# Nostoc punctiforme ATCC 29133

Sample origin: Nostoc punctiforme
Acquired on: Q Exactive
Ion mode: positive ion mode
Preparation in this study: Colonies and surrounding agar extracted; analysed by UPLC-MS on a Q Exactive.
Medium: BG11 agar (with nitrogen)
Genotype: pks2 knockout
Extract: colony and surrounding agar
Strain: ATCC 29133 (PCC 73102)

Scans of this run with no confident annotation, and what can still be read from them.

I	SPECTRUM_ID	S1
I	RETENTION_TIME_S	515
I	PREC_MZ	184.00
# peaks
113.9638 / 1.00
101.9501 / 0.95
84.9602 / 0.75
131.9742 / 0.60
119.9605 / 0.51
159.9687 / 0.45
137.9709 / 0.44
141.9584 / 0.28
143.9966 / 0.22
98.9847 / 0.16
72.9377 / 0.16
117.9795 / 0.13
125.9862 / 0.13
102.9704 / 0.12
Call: Likely inorganic or metal-containing ion.

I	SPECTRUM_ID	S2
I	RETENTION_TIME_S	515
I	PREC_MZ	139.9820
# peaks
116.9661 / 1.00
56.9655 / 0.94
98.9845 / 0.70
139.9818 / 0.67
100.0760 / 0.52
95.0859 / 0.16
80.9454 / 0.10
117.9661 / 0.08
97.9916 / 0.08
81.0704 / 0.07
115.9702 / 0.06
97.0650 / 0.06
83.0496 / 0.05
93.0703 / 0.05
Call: Not annotated.

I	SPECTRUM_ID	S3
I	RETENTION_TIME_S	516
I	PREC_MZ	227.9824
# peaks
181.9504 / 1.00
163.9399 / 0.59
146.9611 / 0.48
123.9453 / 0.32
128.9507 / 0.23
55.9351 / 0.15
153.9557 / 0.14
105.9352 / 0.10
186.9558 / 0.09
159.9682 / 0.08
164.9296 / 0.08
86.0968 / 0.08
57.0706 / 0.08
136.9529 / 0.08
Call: Likely inorganic or metal-containing ion.

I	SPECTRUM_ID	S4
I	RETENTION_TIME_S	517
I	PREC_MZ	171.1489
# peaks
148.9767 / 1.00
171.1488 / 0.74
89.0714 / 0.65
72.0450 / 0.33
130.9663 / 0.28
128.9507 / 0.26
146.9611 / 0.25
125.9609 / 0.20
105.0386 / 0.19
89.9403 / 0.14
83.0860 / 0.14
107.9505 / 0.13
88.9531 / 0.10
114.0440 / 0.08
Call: Small ions: 89.0714 C3H9N2O+, 83.0860 C6H11+, 72.0450 C3H6NO+.

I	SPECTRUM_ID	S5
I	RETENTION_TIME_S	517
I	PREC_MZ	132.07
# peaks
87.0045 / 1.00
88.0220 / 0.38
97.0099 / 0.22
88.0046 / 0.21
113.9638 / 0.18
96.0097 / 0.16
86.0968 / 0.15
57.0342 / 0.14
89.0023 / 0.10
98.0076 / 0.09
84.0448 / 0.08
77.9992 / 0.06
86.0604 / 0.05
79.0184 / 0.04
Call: Small ions: 86.0968 C5H12N+.

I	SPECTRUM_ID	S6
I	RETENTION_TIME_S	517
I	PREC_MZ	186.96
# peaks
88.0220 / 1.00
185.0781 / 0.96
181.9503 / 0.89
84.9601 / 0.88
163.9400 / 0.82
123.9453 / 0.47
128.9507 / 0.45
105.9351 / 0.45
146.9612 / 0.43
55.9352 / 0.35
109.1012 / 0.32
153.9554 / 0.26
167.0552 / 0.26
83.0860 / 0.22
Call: Likely inorganic or metal-containing ion. This scan alone may not settle the call.

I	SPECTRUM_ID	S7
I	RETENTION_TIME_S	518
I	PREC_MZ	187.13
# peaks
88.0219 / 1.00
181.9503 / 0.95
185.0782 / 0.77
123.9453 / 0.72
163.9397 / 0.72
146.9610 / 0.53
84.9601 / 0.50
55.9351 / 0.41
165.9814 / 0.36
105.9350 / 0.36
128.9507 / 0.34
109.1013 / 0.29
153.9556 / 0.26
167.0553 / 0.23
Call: Not annotated.

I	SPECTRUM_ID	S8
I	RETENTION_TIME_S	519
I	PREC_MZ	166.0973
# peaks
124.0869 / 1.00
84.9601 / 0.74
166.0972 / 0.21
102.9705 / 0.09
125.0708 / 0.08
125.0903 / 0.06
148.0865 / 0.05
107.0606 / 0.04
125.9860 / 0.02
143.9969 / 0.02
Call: Small ions: 124.0869 C6H10N3+.
